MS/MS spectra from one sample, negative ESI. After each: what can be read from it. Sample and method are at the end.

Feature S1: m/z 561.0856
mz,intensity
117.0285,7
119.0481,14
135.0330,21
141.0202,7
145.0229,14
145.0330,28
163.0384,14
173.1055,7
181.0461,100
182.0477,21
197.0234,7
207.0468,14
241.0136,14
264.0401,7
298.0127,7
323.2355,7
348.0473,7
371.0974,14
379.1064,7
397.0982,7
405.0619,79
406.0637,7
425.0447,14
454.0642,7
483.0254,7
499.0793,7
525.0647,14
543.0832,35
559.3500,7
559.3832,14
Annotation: Losses from the precursor: 2 H2O to 525.0647. By mass alone: 141.0202 C6H5O4-. Formula: undetermined. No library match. Retention 3.6 min.

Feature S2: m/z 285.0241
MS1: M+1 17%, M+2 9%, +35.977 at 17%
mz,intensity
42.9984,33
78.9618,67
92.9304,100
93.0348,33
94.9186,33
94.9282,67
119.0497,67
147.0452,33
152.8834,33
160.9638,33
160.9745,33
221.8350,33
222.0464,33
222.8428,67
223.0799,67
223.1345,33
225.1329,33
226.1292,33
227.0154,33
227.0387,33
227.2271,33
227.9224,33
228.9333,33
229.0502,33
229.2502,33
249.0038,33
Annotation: Reads as inorganic or metal-containing ion. This scan alone may not settle the call. Estimated probability 0.78. Retention 3.6 min.

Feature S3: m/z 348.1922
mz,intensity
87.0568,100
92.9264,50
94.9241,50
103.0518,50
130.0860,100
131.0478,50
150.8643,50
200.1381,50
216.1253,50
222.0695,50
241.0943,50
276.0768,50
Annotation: Ion formula probably C18H26N3O4-. This scan alone may not settle the call. Estimated probability 0.75. Retention 3.6 min.
Peak assignments: 87.0568 = C3H7N2O-; 103.0518 = C3H7N2O2-; 130.0860 = C6H12NO2-; 216.1253 = C10H18NO4-
Ranked candidates for C18H27N3O4 [M-H]-: 22% Ala-Phe-Leu, CC(C)CC(NC(=O)C(Cc1ccccc1)NC(=O)C(C)N)C(=O)O; 5% Ala-Phe-Ile, CCC(C)C(NC(=O)C(Cc1ccccc1)NC(=O)C(C)N)C(=O)O; 73% other

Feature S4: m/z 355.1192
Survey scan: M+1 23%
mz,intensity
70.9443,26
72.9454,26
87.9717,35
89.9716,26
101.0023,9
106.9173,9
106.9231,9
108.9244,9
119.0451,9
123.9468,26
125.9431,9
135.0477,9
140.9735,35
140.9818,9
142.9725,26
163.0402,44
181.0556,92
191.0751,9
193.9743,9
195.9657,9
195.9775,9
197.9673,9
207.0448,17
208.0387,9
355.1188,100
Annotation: Ion formula probably C20H19O6-. This scan alone may not settle the call. Much of the strong signal is not assigned to this ion. Retention 3.6 min.

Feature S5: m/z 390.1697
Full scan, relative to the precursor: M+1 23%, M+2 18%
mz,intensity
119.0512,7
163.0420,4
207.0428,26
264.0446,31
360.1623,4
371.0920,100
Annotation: Ion formula probably C16H28N3O6S-. This ion alone may not settle the call. Much of the strong signal is not assigned to this ion. Retention 3.7 min.

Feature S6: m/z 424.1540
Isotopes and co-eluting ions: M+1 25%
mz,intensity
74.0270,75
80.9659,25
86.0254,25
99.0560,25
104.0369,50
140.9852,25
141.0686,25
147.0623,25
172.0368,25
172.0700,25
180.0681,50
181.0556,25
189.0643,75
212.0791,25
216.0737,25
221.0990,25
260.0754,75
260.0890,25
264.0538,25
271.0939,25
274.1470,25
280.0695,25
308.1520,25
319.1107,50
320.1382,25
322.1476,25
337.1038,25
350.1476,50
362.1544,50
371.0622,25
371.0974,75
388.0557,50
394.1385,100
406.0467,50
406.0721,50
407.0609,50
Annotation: C19H26N3O6S-; most likely C19H27N3O6S as [M-H]-. No structure assigned. Class: Polypeptides. This scan alone may not settle the call. Estimated probability 0.93. Retention 3.7 min.
Peak assignments: 80.9659 = HO3S-; 86.0254 = C3H4NO2-; 99.0560 = C4H7N2O-; 140.9852 = C2H5O5S-; 172.0368 = C5H6N3O4-; 260.0754 = C14H14NO2S-; 260.0890 = C9H14N3O6-; 264.0538 = C9H14NO6S-; 271.0939 = C11H15N2O6-; 320.1382 = C19H18N3O2-; 322.1476 = C17H24NO3S-; 362.1544 = C18H24N3O3S- (loss of CH2O3)
Ranked candidates for C19H27N3O6S [M-H]-: 20% CSCCC(NC(C)=O)C(=O)NC(Cc1ccccc1)C(=O)NC(CO)C(=O)O (in silico); 80% other

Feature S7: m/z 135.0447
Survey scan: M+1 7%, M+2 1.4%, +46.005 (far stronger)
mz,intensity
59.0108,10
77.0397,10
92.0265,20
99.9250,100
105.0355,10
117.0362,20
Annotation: Ion formula probably C8H7O2-. This scan alone may not settle the call. Retention 3.7 min.

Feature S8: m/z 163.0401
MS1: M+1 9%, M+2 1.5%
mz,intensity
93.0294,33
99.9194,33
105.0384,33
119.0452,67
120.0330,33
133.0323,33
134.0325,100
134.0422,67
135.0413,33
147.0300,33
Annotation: Ion formula probably C9H7O3-. May be an in-source fragment. Much of the strong signal is not assigned to this ion. Retention 3.7 min.

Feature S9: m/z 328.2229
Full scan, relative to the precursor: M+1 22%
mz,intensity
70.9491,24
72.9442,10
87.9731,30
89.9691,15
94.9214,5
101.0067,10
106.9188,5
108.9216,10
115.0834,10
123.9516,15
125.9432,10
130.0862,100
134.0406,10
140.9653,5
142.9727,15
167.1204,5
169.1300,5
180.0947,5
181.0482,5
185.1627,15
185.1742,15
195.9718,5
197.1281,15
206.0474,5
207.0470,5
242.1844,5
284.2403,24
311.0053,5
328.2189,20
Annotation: Composition C16H30N3O4-; not identified further. This scan alone may not settle the call. Retention 3.7 min.

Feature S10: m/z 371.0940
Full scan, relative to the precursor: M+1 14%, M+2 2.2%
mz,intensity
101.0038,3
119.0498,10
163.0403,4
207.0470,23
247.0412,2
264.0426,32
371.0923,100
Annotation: Candidate ion formulas, none certain: C20H16FO6- (score 0.26, explains 92%). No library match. Retention 3.7 min.

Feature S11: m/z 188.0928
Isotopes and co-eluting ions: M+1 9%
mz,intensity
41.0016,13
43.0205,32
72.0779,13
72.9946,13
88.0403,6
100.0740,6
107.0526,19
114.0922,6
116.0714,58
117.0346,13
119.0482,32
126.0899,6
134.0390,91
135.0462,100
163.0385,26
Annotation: Ion formula probably C8H14NO4-. Much of the strong signal is not assigned to this ion. Retention 3.7 min.

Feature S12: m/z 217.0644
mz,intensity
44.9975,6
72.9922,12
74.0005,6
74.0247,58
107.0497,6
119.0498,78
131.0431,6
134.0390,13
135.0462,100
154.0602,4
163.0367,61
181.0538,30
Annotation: C8H13N2O3S-; most likely C8H14N2O3S as [M-H]-. No structure assigned. This scan alone may not settle the call. Estimated probability 0.91. Retention 3.7 min.
Peak assignments: 44.9975 = CHO2-; 72.9922 = C2HO3-; 74.0247 = C2H4NO2-; 107.0497 = C7H7O-; 119.0498 = C8H7O- (loss of H6N2O2S); 135.0462 = C8H7O2- (loss of H6N2OS)
Ranked candidates for C8H14N2O3S [M-H]-: 13% CC1(C)SCNC1C(=O)NCC(=O)O (in silico); 87% other

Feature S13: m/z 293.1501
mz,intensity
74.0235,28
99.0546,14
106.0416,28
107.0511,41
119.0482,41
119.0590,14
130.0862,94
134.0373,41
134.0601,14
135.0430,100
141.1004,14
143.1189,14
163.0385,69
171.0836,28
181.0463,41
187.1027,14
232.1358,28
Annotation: Ion formula probably C15H21N2O4-. Class: Carboxylic acids and derivatives. Estimated probability 0.79. Retention 3.7 min.
Peak assignments: 74.0235 = C2H4NO2-; 107.0511 = C7H7O-; 130.0862 = C6H12NO2-; 134.0601 = C8H8NO-; 143.1189 = C7H15N2O-; 163.0385 = C9H7O3-; 232.1358 = C14H18NO2- (loss of CH3NO2)
Ranked candidates for C15H22N2O4 [M-H]-: 16% H-Leu-Tyr-OH, CC(C)CC(N)C(=O)NC(Cc1ccc(O)cc1)C(=O)O; 11% H-Tyr-Leu-OH, CC(C)CC(NC(=O)C(N)Cc1ccc(O)cc1)C(=O)O; 8% H-Tyr-Ile-OH, CCC(C)C(NC(=O)C(N)Cc1ccc(O)cc1)C(=O)O; 4% CCCCC(NC(=O)C(N)Cc1ccc(O)cc1)C(=O)O; 4% Ile-Tyr, CCC(C)C(N)C(=O)NC(Cc1ccc(O)cc1)C(=O)O; 57% other

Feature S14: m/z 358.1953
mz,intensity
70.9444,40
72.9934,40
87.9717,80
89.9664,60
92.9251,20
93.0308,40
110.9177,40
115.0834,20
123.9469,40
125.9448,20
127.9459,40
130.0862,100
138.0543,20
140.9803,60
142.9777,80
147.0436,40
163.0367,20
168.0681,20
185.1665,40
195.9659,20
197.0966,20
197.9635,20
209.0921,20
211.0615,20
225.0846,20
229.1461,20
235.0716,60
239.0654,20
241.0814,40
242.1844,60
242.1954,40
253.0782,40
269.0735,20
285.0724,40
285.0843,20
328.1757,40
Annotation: Ion formula probably C16H28N3O6-. This spectrum alone may not be enough to confirm it. Much of the strong signal is not assigned to this ion. The spectrum may be mixed. Retention 3.7 min.

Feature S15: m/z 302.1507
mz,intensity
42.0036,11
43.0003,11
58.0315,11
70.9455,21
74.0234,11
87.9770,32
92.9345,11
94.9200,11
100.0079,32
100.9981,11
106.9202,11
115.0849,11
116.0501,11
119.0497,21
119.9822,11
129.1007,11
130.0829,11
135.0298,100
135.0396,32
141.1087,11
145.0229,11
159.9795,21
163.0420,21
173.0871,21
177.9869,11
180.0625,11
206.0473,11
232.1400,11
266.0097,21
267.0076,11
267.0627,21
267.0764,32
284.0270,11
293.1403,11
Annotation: Ion formula probably C16H20N3O3-. Much of the strong signal is not assigned to this ion. The spectrum may be mixed. Retention 3.7 min.

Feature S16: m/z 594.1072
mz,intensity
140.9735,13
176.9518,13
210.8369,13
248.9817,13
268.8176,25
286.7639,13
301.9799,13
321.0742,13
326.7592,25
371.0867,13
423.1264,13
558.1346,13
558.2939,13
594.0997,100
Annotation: Reads as inorganic or metal-containing ion. Estimated probability 0.65. The spectrum may be mixed. Retention 3.7 min.

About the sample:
Species: Homo sapiens
Instrument: ABI Sciex 6600 TripleTOF
Study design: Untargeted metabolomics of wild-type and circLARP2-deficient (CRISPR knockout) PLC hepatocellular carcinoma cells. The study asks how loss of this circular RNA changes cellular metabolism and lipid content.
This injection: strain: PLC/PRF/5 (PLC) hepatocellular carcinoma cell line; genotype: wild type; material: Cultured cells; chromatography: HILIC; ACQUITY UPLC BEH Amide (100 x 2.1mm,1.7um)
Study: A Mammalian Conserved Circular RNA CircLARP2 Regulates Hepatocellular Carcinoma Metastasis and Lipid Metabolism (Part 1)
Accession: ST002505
